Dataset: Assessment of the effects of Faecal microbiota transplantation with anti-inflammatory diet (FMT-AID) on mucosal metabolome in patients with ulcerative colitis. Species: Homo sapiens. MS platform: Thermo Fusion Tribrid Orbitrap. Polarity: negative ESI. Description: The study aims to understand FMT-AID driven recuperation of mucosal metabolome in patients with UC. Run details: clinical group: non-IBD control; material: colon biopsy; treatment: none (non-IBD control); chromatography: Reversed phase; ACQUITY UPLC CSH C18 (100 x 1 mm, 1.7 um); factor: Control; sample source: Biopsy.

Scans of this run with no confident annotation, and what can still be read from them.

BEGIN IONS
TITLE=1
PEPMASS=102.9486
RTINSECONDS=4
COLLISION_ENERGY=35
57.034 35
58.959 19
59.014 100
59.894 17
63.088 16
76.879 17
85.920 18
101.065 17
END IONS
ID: Losses from the precursor: CO2 to 58.959.

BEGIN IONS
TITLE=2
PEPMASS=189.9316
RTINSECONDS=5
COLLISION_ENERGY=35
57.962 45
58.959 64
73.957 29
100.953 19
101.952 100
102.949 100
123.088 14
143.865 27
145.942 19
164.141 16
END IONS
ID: Reads as inorganic or metal-containing ion. Estimated probability 0.80.

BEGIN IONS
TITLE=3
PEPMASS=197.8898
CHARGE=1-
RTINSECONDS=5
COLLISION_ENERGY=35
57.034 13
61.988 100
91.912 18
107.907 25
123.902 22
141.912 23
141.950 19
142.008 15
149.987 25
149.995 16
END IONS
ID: Reads as inorganic or metal-containing ion. Estimated probability 0.80.

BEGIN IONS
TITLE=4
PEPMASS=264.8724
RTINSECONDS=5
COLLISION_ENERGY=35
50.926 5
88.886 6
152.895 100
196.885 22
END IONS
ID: Reads as inorganic or metal-containing ion. Estimated probability 0.65.

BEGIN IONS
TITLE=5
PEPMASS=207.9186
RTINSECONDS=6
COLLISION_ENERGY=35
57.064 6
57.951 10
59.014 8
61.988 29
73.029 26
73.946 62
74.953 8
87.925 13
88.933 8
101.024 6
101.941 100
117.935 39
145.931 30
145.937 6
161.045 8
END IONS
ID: Reads as inorganic or metal-containing ion. Estimated probability 0.80. The spectrum may be mixed.

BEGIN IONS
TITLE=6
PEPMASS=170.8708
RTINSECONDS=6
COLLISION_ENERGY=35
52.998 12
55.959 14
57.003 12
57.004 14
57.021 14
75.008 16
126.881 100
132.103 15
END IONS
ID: Losses from the precursor: CO2 to 126.881.

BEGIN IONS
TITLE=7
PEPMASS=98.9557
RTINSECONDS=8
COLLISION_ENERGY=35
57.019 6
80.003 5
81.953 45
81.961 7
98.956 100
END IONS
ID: Reads as inorganic or metal-containing ion. Estimated probability 0.65.

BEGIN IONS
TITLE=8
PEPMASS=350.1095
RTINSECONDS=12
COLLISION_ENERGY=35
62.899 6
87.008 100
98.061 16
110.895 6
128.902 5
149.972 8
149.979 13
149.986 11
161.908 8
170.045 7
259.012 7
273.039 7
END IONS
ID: Ion C13H20NO10-, likely [M-H]- of C13H21NO10; structure open. Class: Organooxygen compounds. This scan alone may not settle the call. Estimated probability 0.88.
Chance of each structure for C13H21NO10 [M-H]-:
0.44 N-Acetyl-9-O-acetylneuraminic acid, CC(=O)NC1C(O)CC(O)(C(=O)O)OC1C(O)C(O)COC(C)=O
0.10 7-O-Acetyl-N-acetylneuraminic acid, CC(=O)NC1C(O)CC(O)(C(=O)O)OC1C(OC(C)=O)C(O)CO
0.05 CC(=O)NC1C(OC(C)=O)CC(O)(C(=O)O)OC1C(O)C(O)CO
0.04 CC(=O)NC1C(O)CC(O)(C(=O)O)OC1C(O)C(CO)OC(C)=O
0.37 none of these
Fragment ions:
87.008 = C3H3O3-
98.061 = C5H8NO-
170.045 = C7H8NO4-

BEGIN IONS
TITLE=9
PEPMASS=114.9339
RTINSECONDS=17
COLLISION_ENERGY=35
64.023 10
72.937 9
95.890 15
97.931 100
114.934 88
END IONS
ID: Reads as inorganic or metal-containing ion. Estimated probability 0.65.

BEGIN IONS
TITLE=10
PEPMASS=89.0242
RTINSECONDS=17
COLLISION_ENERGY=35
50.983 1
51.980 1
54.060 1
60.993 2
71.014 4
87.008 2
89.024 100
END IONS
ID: Ion C3H5O3-, likely [M-H]- of C3H6O3; structure open. This scan alone may not settle the call. Estimated probability 0.73.
Chance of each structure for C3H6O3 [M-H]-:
0.32 Dihydroxyacetone, O=C(CO)CO
0.05 Lactic acid, CC(O)C(=O)O
0.04 Glyceraldehyde, O=CC(O)CO
0.59 none of these
Fragment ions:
60.993 = CHO3- (loss of C2H4)
71.014 = C3H3O2- (loss of H2O)
89.024 = C3H5O3- (precursor)

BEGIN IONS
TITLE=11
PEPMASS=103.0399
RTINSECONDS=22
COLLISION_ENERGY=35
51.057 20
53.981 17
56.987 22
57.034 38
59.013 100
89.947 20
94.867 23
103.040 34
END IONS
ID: The ion is C4H7O3-. This scan alone may not settle the call. Estimated probability 0.97.
Fragment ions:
57.034 = C3H5O- (loss of CH2O2)
59.013 = C2H3O2- (loss of C2H4O)
103.040 = C4H7O3- (precursor)

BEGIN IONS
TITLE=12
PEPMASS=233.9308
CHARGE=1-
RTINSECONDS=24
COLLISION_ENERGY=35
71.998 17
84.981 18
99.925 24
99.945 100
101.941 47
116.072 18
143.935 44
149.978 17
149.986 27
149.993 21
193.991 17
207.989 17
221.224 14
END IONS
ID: Reads as inorganic or metal-containing ion. Estimated probability 0.80.

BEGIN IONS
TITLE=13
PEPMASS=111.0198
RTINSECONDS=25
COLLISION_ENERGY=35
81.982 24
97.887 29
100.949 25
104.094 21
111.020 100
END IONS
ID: Reads as inorganic or metal-containing ion. Estimated probability 0.65.

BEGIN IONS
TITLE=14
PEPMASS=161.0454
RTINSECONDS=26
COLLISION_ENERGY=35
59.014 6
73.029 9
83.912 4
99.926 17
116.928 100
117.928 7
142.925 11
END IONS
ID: Reads as inorganic or metal-containing ion. Estimated probability 0.80. The spectrum may be mixed.

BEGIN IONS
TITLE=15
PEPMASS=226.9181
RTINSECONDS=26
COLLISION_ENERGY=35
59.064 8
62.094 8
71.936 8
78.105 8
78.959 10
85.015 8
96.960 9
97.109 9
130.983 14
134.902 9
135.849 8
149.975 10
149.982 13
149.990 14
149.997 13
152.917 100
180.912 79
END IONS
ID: Reads as inorganic or metal-containing ion. Estimated probability 0.80.

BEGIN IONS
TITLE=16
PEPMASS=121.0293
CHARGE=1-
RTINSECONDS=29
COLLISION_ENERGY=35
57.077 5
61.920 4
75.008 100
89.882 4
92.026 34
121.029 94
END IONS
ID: The ion is C7H5O2-. This scan alone may not settle the call.

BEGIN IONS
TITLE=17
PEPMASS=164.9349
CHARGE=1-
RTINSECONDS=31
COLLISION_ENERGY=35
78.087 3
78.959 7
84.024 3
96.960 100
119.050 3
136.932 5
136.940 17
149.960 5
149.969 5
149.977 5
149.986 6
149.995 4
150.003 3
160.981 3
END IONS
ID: Reads as inorganic or metal-containing ion. Estimated probability 0.80.

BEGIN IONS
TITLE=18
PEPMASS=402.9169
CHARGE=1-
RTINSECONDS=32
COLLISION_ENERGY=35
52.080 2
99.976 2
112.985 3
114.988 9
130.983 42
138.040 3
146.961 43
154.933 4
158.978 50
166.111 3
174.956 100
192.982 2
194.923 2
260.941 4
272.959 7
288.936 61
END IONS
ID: Reads as inorganic or metal-containing ion. Estimated probability 0.80.

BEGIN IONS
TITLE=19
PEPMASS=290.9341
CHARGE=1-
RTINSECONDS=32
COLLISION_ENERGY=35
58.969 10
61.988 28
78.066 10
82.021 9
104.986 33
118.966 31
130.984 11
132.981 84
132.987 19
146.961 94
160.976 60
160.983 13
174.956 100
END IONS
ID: Reads as inorganic or metal-containing ion. Estimated probability 0.80.

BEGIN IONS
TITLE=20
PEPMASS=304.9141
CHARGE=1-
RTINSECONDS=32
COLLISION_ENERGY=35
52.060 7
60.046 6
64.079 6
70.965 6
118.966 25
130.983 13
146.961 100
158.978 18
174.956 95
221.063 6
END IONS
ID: Reads as inorganic or metal-containing ion. Estimated probability 0.80.

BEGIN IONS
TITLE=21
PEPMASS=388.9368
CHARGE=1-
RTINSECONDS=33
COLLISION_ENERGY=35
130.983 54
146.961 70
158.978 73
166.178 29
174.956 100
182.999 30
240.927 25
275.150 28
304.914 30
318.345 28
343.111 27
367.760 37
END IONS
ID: Reads as inorganic or metal-containing ion. Estimated probability 0.65.

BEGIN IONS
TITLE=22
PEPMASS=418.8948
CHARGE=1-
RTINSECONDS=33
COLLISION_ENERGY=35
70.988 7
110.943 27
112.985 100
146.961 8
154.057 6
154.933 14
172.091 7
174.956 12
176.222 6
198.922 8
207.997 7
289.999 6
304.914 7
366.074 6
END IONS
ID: Reads as inorganic or metal-containing ion. Estimated probability 0.80.

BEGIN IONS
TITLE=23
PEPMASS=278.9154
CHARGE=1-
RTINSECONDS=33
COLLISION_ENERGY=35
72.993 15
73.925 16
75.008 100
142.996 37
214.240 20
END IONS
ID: No annotation.

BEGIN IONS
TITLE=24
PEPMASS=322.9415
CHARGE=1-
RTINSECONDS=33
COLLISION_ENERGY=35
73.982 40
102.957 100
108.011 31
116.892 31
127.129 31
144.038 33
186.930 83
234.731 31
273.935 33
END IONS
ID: Reads as inorganic or metal-containing ion. Estimated probability 0.65.

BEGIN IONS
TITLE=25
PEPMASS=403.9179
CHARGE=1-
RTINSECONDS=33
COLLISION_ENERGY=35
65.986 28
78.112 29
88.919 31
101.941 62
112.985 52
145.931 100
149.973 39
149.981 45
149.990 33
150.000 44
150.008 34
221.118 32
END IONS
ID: Reads as inorganic or metal-containing ion. Estimated probability 0.65.
